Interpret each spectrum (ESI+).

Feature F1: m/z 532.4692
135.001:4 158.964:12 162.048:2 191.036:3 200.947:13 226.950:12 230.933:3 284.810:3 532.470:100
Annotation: The ion is C32H63NNaO3+. Another ion of the same compound would help confirm this. Eluted at 8.9 min.

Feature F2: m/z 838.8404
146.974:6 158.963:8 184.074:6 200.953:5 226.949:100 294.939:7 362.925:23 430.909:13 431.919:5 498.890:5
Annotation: Reads as salt cluster ion (C12H8O20F6Na11+). Eluted at 9.1 min.

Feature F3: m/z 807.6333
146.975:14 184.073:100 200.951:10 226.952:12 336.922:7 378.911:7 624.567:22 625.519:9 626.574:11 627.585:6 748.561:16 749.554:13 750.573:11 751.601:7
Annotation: A weak lead: SM 42:5;O2, C47H87N2O6P, [M+H]+. Eluted at 8.3 min.
Peak assignments: m/z 184.073 C5H15NO4P+ | m/z 624.567 C42H74NO2+ (loss of C5H14NO4P) | m/z 627.585 C46H75+ (loss of CH13N2O6P) | m/z 748.561 C44H79NO6P+ (loss of C3H9N) | m/z 749.554 C43H78N2O6P+ (loss of C4H10) | m/z 750.573 C44H81NO6P+ (loss of C3H7N) | m/z 751.601 C45H84O6P+ (loss of C2H4N2)

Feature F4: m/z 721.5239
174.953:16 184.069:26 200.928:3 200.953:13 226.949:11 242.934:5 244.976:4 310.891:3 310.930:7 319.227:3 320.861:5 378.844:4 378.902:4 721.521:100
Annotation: Best ion formula, uncertain: C41H74N2O6P+. This scan alone may not settle the call. Eluted at 8.4 min.

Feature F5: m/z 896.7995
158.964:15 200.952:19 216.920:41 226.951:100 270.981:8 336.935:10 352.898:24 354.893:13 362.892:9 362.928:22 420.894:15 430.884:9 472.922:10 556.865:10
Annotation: Reads as salt cluster ion (C12H12O24ClNa14+). This scan alone may not settle the call. Eluted at 9.4 min.

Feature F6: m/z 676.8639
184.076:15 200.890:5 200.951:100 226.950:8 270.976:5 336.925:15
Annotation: Likely inorganic or metal-containing ion. Eluted at 8.9 min.

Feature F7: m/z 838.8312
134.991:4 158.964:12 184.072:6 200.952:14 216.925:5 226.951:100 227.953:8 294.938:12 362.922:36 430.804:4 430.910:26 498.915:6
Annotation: Reads as salt cluster ion (C12H8O20F6Na11+). Eluted at 9.3 min.

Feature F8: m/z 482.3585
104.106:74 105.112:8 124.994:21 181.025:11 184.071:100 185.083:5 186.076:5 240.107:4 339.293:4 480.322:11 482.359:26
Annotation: Likely the lipid LPC O-16:0 (C24H52NO6P, [M+H]+). Eluted at 6.1 min.
Peak assignments: m/z 104.106 C5H14NO+ | m/z 181.025 C5H10O5P+ | m/z 184.071 C5H15NO4P+ | m/z 482.359 C24H53NO6P+ (precursor)

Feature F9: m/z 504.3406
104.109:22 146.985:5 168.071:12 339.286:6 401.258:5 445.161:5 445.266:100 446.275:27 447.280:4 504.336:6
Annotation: A weak lead: LPC O-16:0, C24H52NO6P, [M+Na]+. Eluted at 6.0 min.
Peak assignments: m/z 445.266 C21H43NaO6P+ (loss of C3H9N) | m/z 504.336 C24H52NNaO6P+ (precursor)

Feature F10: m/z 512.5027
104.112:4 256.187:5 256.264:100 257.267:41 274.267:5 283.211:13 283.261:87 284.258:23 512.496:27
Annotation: The ion is C32H66NO3+. This scan alone may not settle the call. Eluted at 7.5 min.

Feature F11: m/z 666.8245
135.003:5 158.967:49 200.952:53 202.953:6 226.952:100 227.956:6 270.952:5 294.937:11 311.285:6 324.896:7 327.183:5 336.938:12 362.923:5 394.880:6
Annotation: Likely inorganic or metal-containing ion. Eluted at 9.5 min.

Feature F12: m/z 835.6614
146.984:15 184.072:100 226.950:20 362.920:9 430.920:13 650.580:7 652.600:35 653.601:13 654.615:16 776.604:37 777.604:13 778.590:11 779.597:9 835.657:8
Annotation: Best ion formula, uncertain: C47H93N2NaO6P+. This scan alone may not settle the call. Eluted at 8.3 min.
Peak assignments: m/z 146.984 C4H4O4P+ | m/z 779.597 C43H85N2NaO6P+ (loss of C4H8) | m/z 835.657 C47H93N2NaO6P+ (precursor)

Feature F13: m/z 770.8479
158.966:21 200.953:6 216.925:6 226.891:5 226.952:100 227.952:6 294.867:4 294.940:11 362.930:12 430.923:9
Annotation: Reads as salt cluster ion (C11H7O18F6Na10+). Eluted at 9.2 min.

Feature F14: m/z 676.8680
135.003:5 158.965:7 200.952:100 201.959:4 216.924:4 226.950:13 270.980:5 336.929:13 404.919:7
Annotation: Likely inorganic or metal-containing ion. Eluted at 9.4 min.

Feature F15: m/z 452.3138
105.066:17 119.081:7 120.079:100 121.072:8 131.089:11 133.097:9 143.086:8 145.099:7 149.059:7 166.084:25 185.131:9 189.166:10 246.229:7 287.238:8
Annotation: A weak lead: FA 20:4 amide of phenylalanine, C29H41NO3, [M+H]+. This scan alone may not settle the call. Eluted at 7.2 min.
Peak assignments: m/z 120.079 C8H10N+ | m/z 143.086 C11H11+ | m/z 149.059 C9H9O2+ | m/z 185.131 C14H17+

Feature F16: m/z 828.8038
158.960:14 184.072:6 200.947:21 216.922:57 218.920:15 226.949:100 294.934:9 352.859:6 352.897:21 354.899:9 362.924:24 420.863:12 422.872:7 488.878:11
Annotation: Reads as salt cluster ion (C11H11O22ClNa13+). Eluted at 9.5 min.

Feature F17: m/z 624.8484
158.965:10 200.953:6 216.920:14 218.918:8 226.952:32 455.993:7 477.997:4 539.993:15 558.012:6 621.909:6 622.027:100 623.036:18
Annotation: Likely inorganic or metal-containing ion. This scan alone may not settle the call. Eluted at 9.6 min.

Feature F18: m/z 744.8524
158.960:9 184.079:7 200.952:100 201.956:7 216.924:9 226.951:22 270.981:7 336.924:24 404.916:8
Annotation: Reads as salt cluster ion (C8H13O22PNa11+). Eluted at 9.0 min.

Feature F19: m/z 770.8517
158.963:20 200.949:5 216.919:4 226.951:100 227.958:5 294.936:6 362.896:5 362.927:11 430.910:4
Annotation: Reads as salt cluster ion (C11H7O18F6Na10+). Eluted at 9.3 min.

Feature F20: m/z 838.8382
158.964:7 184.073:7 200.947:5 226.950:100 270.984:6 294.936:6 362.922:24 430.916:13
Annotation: Reads as salt cluster ion (C12H8O20F6Na11+). Eluted at 9.3 min.

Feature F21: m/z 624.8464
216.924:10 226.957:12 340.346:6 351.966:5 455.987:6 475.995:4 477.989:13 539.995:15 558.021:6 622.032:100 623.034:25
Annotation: Likely inorganic or metal-containing ion. This scan alone may not settle the call. Eluted at 9.4 min.

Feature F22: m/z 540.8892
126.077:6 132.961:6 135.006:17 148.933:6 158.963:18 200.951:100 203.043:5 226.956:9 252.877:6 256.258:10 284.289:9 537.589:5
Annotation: Likely inorganic or metal-containing ion. Eluted at 9.2 min.

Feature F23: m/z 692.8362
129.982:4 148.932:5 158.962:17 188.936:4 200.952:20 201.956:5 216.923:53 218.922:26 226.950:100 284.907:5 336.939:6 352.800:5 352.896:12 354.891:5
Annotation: Likely inorganic or metal-containing ion. Eluted at 9.5 min.

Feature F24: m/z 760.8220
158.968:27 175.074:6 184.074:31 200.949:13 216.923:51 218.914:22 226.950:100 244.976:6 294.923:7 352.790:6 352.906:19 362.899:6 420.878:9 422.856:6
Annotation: Reads as salt cluster ion (C10H10O20ClNa12+). Eluted at 9.4 min.

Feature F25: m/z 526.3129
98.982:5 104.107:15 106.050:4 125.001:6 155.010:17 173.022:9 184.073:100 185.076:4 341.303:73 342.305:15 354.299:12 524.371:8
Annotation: A weak lead: LPS 18:0, C24H48NO9P, [M+H]+. Eluted at 6.5 min.
Peak assignments: m/z 104.107 C5H14NO+ | m/z 106.050 C3H8NO3+ | m/z 155.010 C3H8O5P+ | m/z 184.073 C5H15NO4P+ | m/z 341.303 C21H41O3+ (loss of C3H8NO6P) | m/z 354.299 C21H40NO3+ (loss of C3H9O6P)

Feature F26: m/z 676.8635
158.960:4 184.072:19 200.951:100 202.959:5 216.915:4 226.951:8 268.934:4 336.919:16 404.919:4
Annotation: Likely inorganic or metal-containing ion. Eluted at 8.7 min.

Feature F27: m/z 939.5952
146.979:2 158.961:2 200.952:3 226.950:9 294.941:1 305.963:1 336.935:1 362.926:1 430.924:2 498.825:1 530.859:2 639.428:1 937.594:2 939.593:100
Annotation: Best ion formula, uncertain: C51H88O13P+. This scan alone may not settle the call. Eluted at 8.6 min.

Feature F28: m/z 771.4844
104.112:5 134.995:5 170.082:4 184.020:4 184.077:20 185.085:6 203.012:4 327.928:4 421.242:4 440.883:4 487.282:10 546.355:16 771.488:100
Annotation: Best ion formula, uncertain: C40H72N2O10P+. This scan alone may not settle the call. Eluted at 6.4 min.

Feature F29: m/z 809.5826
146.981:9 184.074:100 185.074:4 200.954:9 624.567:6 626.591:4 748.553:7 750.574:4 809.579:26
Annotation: Best ion formula, uncertain: C45H82N2O8P+. This scan alone may not settle the call. Eluted at 8.4 min.
Peak assignments: m/z 184.074 C12H10NO+ | m/z 624.567 C42H74NO2+ (loss of C3H8NO6P) | m/z 750.574 C44H81NO6P+ (loss of CHNO2) | m/z 809.579 C45H82N2O8P+ (precursor)

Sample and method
Source given for the study: animalia
MS platform: maXis
Preparation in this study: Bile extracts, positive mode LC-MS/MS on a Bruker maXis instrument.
Method: positive mode LC-MS/MS, maXis
Material: bile
Study: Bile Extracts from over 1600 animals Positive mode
Keywords: Bile Acids, Animals, Bile Salts
